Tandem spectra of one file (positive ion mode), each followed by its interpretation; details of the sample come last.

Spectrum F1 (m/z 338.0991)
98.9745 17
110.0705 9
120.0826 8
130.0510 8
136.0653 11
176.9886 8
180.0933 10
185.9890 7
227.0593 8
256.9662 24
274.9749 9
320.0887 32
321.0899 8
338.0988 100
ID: Tentative composition C17H17NNaO5+. This ion alone may not settle the call. Elutes at 3.9 min.

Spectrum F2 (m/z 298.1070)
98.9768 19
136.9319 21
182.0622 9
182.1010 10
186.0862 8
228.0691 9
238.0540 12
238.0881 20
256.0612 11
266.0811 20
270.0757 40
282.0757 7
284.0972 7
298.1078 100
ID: Likely formula C17H15NO4 ([M+H]+, ion C17H16NO4+). Elutes at 4.0 min.

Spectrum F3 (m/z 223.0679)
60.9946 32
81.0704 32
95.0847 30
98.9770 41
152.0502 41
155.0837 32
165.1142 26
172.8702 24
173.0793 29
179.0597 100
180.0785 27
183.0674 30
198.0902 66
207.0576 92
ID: Unknown. Elutes at 4.4 min.

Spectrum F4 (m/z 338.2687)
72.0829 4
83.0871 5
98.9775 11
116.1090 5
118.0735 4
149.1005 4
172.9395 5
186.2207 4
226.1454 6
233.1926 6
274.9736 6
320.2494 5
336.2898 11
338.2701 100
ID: Tentative composition C20H36NO3+. Elutes at 5.2 min.

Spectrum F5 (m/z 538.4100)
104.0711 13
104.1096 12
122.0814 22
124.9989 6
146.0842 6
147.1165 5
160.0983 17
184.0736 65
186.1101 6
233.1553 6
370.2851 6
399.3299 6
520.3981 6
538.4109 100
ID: Low-mass fragments fit 147.1165 C11H15+, 122.0814 C4H12NO3+, 104.0711 C4H10NO2+. Elutes at 5.9 min.

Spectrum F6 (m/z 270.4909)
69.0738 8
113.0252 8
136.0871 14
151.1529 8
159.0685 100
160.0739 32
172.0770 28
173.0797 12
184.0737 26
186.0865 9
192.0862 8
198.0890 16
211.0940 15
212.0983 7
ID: Unknown. Elutes at 6.0 min.

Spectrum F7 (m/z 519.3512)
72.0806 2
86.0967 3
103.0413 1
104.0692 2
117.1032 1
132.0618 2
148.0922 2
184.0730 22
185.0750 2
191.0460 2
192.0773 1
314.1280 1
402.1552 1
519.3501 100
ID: Low-mass fragments fit 86.0967 C5H12N+, 72.0806 C4H10N+. Elutes at 6.1 min.

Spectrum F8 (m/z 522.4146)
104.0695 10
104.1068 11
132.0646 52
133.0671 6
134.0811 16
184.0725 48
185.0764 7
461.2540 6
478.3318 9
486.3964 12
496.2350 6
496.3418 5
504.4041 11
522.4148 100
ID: Mass differences fit H2O to 504.4041. Low-mass fragments fit 134.0811 C5H12NO3+, 104.1068 C5H14NO+. Possible markers: 104.1068 (choline). Elutes at 6.5 min.

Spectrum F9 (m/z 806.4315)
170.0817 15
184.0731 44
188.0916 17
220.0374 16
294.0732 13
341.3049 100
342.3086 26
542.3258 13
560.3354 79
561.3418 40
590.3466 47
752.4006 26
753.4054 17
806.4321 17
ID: Mass differences fit 3 H2O to 752.4006. Low-mass fragments fit 170.0817 C8H12NO3+. Elutes at 6.7 min.

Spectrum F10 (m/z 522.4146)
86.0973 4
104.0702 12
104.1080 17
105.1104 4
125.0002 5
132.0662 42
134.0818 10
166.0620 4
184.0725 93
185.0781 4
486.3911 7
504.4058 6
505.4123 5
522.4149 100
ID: Low-mass fragments fit 134.0818 C5H12NO3+, 132.0662 C5H10NO3+, 104.0702 C4H10NO2+. Elutes at 6.9 min.

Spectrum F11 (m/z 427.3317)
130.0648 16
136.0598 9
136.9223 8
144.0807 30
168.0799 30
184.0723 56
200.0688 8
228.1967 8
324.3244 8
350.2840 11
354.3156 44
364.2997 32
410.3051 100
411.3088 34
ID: Mass differences fit NH3 to 410.3051. Low-mass fragments fit 144.0807 C10H10N+, 130.0648 C9H8N+. Possible markers: 130.0648 (indole methylene). Elutes at 7.4 min.

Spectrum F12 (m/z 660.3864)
86.0977 4
146.9813 5 C2H5NaO4P+
184.0725 100
185.0776 8
384.2125 3
475.3400 11
477.3199 14
478.3235 3
599.3360 7
600.3307 5
601.3143 15 C28H51NaO10P+ (C3H9N lost)
602.3178 5
658.4047 4
660.3854 5 precursor
ID: Tentative composition C31H60NNaO10P+. Elutes at 7.6 min.

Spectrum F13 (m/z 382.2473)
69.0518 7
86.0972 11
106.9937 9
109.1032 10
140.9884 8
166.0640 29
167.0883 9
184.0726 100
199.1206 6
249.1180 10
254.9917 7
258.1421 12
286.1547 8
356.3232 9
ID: Low-mass fragments fit 86.0972 C5H12N+. Elutes at 7.7 min.

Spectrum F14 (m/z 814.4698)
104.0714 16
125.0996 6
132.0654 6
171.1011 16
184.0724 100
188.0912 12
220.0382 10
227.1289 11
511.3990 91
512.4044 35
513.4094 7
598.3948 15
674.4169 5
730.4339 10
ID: Low-mass fragments fit 132.0654 C5H10NO3+, 104.0714 C4H10NO2+. Elutes at 7.7 min.

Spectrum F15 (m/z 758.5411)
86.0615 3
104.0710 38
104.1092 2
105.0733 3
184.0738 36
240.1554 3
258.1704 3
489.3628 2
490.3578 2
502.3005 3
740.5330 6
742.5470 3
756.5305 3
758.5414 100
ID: Mass differences fit H2O to 740.5330. Low-mass fragments fit 104.0710 C4H10NO2+. Elutes at 7.9 min.

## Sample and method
Mass spectrometer: impact
Study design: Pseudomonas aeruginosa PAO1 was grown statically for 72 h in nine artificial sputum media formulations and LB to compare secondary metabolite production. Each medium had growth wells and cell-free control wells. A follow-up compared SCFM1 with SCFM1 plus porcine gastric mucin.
Sample: medium: Soothill artificial sputum medium; run type: medium control; time: 72 h; setting: static 24-well plate, 37 C
Study: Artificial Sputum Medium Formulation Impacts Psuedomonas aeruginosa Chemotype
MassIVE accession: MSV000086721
